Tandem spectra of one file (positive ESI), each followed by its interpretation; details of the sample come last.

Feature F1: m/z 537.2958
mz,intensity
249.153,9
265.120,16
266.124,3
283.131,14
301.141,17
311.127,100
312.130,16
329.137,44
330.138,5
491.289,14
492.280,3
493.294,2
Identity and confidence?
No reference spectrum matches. Candidate ion formulas, none certain: C28H45N2O6S+ 0.13. RT = 2.3 min

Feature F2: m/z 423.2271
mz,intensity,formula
81.069,4,
95.084,9,C7H11+
105.032,33,C7H5O+
106.036,2,
121.027,2,
122.059,9,C7H8NO+
137.131,33,C10H17+
138.134,4,
148.037,1,
149.022,100,C8H5O3+
150.025,10,
154.157,12,C10H20N+
166.048,24,C8H8NO3+
167.051,3,
178.048,8,C9H8NO3+
252.064,1,
284.163,3,
302.173,12,C18H24NO3+
303.177,3,
405.217,6,
406.220,2,
423.227,10,C25H31N2O4+ (precursor)
What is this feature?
Likely formula C25H30N2O4 ([M+H]+, ion C25H31N2O4+). Class: Benzene and substituted derivatives. Confidence 0.90. RT = 5.3 min

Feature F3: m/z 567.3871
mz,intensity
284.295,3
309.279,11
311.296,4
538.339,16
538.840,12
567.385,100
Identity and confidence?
Ion formula probably C30H56NaO8+. This scan alone may not settle the call. RT = 8.3 min

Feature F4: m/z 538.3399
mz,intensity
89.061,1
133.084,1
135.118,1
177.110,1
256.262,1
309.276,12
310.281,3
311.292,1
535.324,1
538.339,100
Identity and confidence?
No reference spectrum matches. Candidate ion formulas, none certain: C29H48NO8+ 0.10. RT = 8.3 min

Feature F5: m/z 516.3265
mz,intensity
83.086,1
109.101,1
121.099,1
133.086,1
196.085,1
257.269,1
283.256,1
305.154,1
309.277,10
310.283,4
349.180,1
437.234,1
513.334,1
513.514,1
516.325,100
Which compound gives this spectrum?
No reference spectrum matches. No confident formula. By mass alone: 109.101 C8H13+, 83.086 C6H11+. RT = 8.3 min

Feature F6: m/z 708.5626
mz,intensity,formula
227.199,100,C14H27O2+
228.203,17,
229.208,2,
513.340,2,
708.564,3,
Which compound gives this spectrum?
Likely formula C38H74O10 ([M+NH4]+, ion C38H78NO10+). This scan alone may not settle the call. Confidence 0.71. RT = 9.9 min.
Candidates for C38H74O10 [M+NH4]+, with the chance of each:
  0.31 CCCCCCCCCCCC(=O)OCCOCCOCCOCCOCCOCCOCCOC(=O)CCCCCCCCCCC
  0.69 something else

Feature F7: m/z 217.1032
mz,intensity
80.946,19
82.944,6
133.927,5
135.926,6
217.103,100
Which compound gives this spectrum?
Likely inorganic or metal-containing ion. This scan alone may not settle the call. Confidence 0.77. RT = 11.2 min

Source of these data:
Source given for the study: Marine Sediment
Instrument: impact
Study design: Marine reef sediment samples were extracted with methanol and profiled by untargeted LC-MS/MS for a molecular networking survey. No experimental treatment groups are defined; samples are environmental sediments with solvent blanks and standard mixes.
Run details: method: C18 RP-UHPLC, positive mode, Bruker maXis Impact; extract: 50% methanol; material: marine reef sediment
Project: SEED Sediment Samples Dec 2018
Tags: Marine Sediment, Reef, Soil
